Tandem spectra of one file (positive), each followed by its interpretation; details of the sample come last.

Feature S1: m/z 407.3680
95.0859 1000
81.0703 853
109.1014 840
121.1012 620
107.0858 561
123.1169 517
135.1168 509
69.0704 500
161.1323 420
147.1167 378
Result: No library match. Formula: undetermined. Fragments with one fitting formula: 161.1323 C12H17+, 147.1167 C11H15+, 123.1169 C9H15+, 109.1014 C8H13+, 107.0858 C8H11+, 95.0859 C7H11+, 81.0703 C6H9+, 69.0704 C5H9+. Observed at 479 s.

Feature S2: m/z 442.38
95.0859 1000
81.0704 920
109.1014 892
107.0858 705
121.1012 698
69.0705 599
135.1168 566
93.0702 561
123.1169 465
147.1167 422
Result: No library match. Formula: undetermined. Fragments with one fitting formula: 147.1167 C11H15+, 123.1169 C9H15+, 109.1014 C8H13+, 107.0858 C8H11+, 95.0859 C7H11+, 93.0702 C7H9+, 81.0704 C6H9+. Observed at 480 s.

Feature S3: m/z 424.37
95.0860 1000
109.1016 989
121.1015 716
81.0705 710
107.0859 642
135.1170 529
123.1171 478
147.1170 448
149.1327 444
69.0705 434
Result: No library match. Formula: undetermined. Fragments with one fitting formula: 149.1327 C11H17+, 147.1170 C11H15+, 123.1171 C9H15+, 109.1016 C8H13+, 107.0859 C8H11+, 95.0860 C7H11+, 81.0705 C6H9+. Observed at 480 s.

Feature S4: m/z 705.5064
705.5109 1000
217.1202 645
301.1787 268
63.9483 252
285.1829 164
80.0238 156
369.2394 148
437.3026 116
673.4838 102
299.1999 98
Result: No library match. Formula: undetermined. Observed at 481 s.

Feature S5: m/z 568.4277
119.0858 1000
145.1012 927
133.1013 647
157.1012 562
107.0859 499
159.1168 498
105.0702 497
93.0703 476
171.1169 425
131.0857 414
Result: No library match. Formula: undetermined. Fragments with one fitting formula: 171.1169 C13H15+, 159.1168 C12H15+, 157.1012 C12H13+, 145.1012 C11H13+, 131.0857 C10H11+, 119.0858 C9H11+, 107.0859 C8H11+, 105.0702 C8H9+, 93.0703 C7H9+. Observed at 481 s.

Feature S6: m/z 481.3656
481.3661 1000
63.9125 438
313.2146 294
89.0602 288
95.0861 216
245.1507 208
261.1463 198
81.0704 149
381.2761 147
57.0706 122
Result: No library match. Formula: undetermined. Fragments with one fitting formula: 95.0861 C7H11+, 89.0602 C4H9O2+, 81.0704 C6H9+. Observed at 482 s.

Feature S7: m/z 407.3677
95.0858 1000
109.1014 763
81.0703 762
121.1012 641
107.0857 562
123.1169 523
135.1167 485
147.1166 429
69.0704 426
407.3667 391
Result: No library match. Formula: undetermined. Fragments with one fitting formula: 147.1166 C11H15+, 123.1169 C9H15+, 109.1014 C8H13+, 107.0857 C8H11+, 95.0858 C7H11+, 81.0703 C6H9+, 69.0704 C5H9+. Observed at 483 s.

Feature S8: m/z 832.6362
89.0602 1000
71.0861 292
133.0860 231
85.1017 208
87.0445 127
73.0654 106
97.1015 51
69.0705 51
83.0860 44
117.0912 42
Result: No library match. Formula: undetermined. Fragments with one fitting formula: 97.1015 C7H13+, 89.0602 C4H9O2+, 87.0445 C4H7O2+, 85.1017 C6H13+, 73.0654 C4H9O+. Observed at 484 s.

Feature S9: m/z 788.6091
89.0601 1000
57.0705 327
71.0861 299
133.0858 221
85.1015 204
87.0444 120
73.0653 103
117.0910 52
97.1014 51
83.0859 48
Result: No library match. Formula: undetermined. Fragments with one fitting formula: 117.0910 C6H13O2+, 97.1014 C7H13+, 89.0601 C4H9O2+, 87.0444 C4H7O2+, 85.1015 C6H13+, 73.0653 C4H9O+, 71.0861 C5H11+. Observed at 485 s.

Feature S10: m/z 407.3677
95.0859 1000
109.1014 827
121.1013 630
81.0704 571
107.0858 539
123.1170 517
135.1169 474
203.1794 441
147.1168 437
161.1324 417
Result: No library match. Formula: undetermined. Fragments with one fitting formula: 161.1324 C12H17+, 147.1168 C11H15+, 123.1170 C9H15+, 109.1014 C8H13+, 107.0858 C8H11+, 95.0859 C7H11+, 81.0704 C6H9+. Observed at 486 s.

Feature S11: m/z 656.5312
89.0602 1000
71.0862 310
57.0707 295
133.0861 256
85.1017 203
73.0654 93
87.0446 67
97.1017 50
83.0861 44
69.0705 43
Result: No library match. Formula: undetermined. Fragments with one fitting formula: 89.0602 C4H9O2+, 87.0446 C4H7O2+, 85.1017 C6H13+. Observed at 488 s.

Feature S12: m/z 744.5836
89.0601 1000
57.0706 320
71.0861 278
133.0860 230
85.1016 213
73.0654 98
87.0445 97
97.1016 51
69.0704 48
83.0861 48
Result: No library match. Formula: undetermined. Fragments with one fitting formula: 97.1016 C7H13+, 89.0601 C4H9O2+, 87.0445 C4H7O2+, 85.1016 C6H13+, 73.0654 C4H9O+, 71.0861 C5H11+. Observed at 489 s.

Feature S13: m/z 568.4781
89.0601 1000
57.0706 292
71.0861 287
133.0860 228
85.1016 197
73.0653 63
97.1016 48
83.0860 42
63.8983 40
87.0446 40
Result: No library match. Formula: undetermined. Fragments with one fitting formula: 89.0601 C4H9O2+, 85.1016 C6H13+, 73.0653 C4H9O+, 71.0861 C5H11+. Observed at 490 s.

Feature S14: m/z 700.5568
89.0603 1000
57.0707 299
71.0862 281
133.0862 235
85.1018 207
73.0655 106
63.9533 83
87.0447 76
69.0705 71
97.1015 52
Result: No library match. Formula: undetermined. Fragments with one fitting formula: 97.1015 C7H13+, 89.0603 C4H9O2+, 85.1018 C6H13+. Observed at 490 s.

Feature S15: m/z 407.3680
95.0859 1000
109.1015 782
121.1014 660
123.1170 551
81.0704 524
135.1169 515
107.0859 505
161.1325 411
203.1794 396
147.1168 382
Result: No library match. Formula: undetermined. Fragments with one fitting formula: 161.1325 C12H17+, 147.1168 C11H15+, 123.1170 C9H15+, 109.1015 C8H13+, 107.0859 C8H11+, 95.0859 C7H11+, 81.0704 C6H9+. Observed at 491 s.

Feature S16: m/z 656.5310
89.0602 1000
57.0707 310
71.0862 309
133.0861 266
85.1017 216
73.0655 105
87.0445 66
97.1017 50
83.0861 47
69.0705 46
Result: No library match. Formula: undetermined. Fragments with one fitting formula: 89.0602 C4H9O2+, 87.0445 C4H7O2+, 85.1017 C6H13+. Observed at 491 s.

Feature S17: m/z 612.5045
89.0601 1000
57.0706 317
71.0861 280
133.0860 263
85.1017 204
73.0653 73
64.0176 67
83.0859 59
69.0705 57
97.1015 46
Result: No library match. Formula: undetermined. Fragments with one fitting formula: 89.0601 C4H9O2+, 85.1017 C6H13+, 83.0859 C6H11+, 73.0653 C4H9O+, 71.0861 C5H11+. Observed at 492 s.

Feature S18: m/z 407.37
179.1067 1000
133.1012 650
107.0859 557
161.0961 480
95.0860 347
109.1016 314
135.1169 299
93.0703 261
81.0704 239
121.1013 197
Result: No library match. Formula: undetermined. Fragments with one fitting formula: 109.1016 C8H13+, 107.0859 C8H11+, 95.0860 C7H11+, 93.0703 C7H9+, 81.0704 C6H9+. Observed at 494 s.

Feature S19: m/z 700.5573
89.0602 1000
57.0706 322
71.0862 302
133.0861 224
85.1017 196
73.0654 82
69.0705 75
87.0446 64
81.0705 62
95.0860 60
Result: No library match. Formula: undetermined. Fragments with one fitting formula: 95.0860 C7H11+, 89.0602 C4H9O2+, 87.0446 C4H7O2+, 85.1017 C6H13+, 81.0705 C6H9+, 73.0654 C4H9O+. Observed at 495 s.

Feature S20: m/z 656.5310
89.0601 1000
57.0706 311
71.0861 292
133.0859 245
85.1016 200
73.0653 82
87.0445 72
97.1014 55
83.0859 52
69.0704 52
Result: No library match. Formula: undetermined. Fragments with one fitting formula: 97.1014 C7H13+, 89.0601 C4H9O2+, 87.0445 C4H7O2+, 85.1016 C6H13+, 83.0859 C6H11+, 73.0653 C4H9O+, 71.0861 C5H11+, 69.0704 C5H9+. Observed at 495 s.

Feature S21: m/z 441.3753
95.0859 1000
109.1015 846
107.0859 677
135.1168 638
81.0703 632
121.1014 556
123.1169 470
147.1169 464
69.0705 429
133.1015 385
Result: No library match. Formula: undetermined. Fragments with one fitting formula: 147.1169 C11H15+, 123.1169 C9H15+, 109.1015 C8H13+, 107.0859 C8H11+, 95.0859 C7H11+, 81.0703 C6H9+. Observed at 496 s.

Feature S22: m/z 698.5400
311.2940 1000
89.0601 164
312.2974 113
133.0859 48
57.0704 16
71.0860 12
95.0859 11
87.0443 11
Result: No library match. Formula: undetermined. Fragments with one fitting formula: 89.0601 C4H9O2+. Observed at 497 s.

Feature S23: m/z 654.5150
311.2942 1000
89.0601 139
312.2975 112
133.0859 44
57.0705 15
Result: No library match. Formula: undetermined. Fragments with one fitting formula: 89.0601 C4H9O2+. Observed at 498 s.

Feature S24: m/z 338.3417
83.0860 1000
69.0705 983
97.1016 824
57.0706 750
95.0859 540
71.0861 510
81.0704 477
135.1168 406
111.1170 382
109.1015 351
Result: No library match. Formula: undetermined. Fragments with one fitting formula: 111.1170 C8H15+, 109.1015 C8H13+, 97.1016 C7H13+, 95.0859 C7H11+, 83.0860 C6H11+, 81.0704 C6H9+. Observed at 503 s.

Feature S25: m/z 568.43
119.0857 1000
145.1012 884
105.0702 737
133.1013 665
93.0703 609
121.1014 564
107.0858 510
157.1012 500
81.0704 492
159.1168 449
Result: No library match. Formula: undetermined. Fragments with one fitting formula: 159.1168 C12H15+, 157.1012 C12H13+, 145.1012 C11H13+, 119.0857 C9H11+, 107.0858 C8H11+, 105.0702 C8H9+, 93.0703 C7H9+, 81.0704 C6H9+. Observed at 504 s.

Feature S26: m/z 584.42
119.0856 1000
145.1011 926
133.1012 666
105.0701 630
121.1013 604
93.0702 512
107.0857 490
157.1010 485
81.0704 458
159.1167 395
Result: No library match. Formula: undetermined. Fragments with one fitting formula: 159.1167 C12H15+, 157.1010 C12H13+, 145.1011 C11H13+, 119.0856 C9H11+, 107.0857 C8H11+, 105.0701 C8H9+, 93.0702 C7H9+, 81.0704 C6H9+. Observed at 504 s.

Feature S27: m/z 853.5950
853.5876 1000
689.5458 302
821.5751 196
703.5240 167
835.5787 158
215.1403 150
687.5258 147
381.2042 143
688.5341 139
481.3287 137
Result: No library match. Formula: undetermined. Observed at 505 s.

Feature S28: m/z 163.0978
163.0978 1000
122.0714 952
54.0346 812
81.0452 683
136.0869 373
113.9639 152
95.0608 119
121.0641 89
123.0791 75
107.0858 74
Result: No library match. Formula: undetermined. Fragments with one fitting formula: 136.0869 C7H10N3+, 122.0714 C6H8N3+, 107.0858 C8H11+, 95.0608 C5H7N2+, 81.0452 C4H5N2+. Observed at 506 s.

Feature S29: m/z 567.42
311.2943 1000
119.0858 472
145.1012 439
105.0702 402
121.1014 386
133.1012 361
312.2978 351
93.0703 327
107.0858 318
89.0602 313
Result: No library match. Formula: undetermined. Fragments with one fitting formula: 145.1012 C11H13+, 119.0858 C9H11+, 107.0858 C8H11+, 105.0702 C8H9+, 93.0703 C7H9+, 89.0602 C4H9O2+. Observed at 507 s.

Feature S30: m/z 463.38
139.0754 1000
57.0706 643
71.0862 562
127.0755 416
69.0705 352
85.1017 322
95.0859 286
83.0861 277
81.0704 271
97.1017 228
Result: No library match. Formula: undetermined. Fragments with one fitting formula: 127.0755 C7H11O2+, 97.1017 C7H13+, 95.0859 C7H11+, 85.1017 C6H13+, 83.0861 C6H11+, 81.0704 C6H9+. Observed at 508 s.

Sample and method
Organism or sample type: Euphorbiaceae
Acquired on: Q-Exactive Plus
Preparation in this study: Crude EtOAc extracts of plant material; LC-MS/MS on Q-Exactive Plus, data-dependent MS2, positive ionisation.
Setting: New Caledonia
Method: Q-Exactive Plus, ddMS2, positive mode
Material: plant crude extract
Extract: ethyl acetate
Dataset: New Caledonian Euphorbiaceae part2
Repository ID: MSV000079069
